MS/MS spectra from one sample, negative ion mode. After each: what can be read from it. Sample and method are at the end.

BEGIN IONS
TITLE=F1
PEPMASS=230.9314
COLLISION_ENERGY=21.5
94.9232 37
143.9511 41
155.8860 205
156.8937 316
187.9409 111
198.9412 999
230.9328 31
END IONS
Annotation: Reads as inorganic or metal-containing ion. tR 2294 s.

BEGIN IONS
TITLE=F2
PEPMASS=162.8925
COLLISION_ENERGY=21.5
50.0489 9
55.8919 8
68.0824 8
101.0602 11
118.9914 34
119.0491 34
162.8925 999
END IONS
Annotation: Reads as inorganic or metal-containing ion. This scan alone may not settle the call. tR 2294 s.

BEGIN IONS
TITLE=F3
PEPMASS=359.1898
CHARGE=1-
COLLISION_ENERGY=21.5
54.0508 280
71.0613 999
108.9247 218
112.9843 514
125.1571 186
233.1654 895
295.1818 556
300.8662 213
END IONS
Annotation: Formula candidates: C21H28ClN2O-, score 0.77. The first would be C21H29ClN2O as [M-H]-. Assuming C21H28ClN2O-: assigned ions: 295.1818 C19H23N2O-, 233.1654 C14H21N2O-, 71.0613 C3H7N2-. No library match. tR 2294 s.

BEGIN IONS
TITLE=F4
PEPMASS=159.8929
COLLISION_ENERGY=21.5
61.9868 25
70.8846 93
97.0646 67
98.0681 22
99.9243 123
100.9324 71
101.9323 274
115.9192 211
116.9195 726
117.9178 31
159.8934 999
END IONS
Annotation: Reads as inorganic or metal-containing ion. The spectrum may be mixed. tR 2294 s.

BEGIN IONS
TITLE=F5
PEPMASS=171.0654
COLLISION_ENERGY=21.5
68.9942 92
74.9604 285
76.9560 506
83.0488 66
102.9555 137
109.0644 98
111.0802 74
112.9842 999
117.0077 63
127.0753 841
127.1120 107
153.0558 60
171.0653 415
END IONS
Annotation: Neutral losses: CO2 to 127.0753. No confident formula. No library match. The spectrum may be mixed. tR 2294 s.

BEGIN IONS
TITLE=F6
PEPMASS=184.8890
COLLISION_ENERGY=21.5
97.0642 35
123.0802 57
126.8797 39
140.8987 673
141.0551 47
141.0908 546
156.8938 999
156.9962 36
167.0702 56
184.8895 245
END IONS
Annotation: Neutral losses: CO to 156.8938, CO2 to 140.8987. No confident formula. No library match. The spectrum may be mixed. tR 2294 s.

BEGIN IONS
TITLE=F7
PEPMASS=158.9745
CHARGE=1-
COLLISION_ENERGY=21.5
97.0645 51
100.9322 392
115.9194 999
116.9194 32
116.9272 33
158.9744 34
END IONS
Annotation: Reads as inorganic or metal-containing ion. tR 2295 s.

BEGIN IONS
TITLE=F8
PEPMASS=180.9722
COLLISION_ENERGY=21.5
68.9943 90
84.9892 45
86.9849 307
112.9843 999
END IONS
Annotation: Reads as inorganic or metal-containing ion. tR 2295 s.

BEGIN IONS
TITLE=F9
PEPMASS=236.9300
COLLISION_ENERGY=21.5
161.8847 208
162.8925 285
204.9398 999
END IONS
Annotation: Reads as inorganic or metal-containing ion. tR 2295 s.

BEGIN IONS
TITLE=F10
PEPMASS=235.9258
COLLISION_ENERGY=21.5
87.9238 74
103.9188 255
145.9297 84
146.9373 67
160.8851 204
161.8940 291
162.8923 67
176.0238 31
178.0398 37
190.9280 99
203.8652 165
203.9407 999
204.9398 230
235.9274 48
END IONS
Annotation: Reads as inorganic or metal-containing ion. tR 2295 s.

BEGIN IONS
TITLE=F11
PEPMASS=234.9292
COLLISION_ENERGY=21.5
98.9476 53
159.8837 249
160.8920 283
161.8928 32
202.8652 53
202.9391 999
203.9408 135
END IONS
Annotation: Reads as inorganic or metal-containing ion. tR 2295 s.

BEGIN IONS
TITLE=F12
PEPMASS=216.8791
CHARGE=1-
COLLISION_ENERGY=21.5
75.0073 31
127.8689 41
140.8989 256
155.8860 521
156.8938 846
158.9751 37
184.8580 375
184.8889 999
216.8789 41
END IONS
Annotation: Reads as inorganic or metal-containing ion. tR 2295 s.

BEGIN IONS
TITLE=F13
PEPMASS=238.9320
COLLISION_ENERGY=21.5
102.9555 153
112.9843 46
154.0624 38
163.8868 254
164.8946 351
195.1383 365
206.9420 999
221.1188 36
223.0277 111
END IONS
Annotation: Reads as inorganic or metal-containing ion. tR 2296 s.

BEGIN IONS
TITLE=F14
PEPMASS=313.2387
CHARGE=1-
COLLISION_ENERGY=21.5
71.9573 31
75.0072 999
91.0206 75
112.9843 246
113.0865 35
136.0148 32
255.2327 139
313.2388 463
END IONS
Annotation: Likely formula C18H34O4 ([M-H]-, ion C18H33O4-). Much of the strong signal is not assigned to this ion. tR 2296 s.

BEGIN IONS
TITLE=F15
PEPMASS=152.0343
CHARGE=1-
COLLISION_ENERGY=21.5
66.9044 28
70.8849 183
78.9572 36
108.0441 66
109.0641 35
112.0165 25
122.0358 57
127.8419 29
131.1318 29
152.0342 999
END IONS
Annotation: Neutral losses: CO2 to 108.0441. No confident formula. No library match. tR 2296 s.

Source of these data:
Species: Solanum lycopersicum
Mass spectrometer: Thermo Q Exactive Plus Orbitrap
Study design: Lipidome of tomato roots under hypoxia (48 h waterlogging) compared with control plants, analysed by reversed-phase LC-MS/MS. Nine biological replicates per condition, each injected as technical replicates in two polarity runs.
Method: C30 reversed phase, negative mode
Treatment: hypoxia (48 h waterlogging)
Material: roots
Strain: Moneymaker
Extract: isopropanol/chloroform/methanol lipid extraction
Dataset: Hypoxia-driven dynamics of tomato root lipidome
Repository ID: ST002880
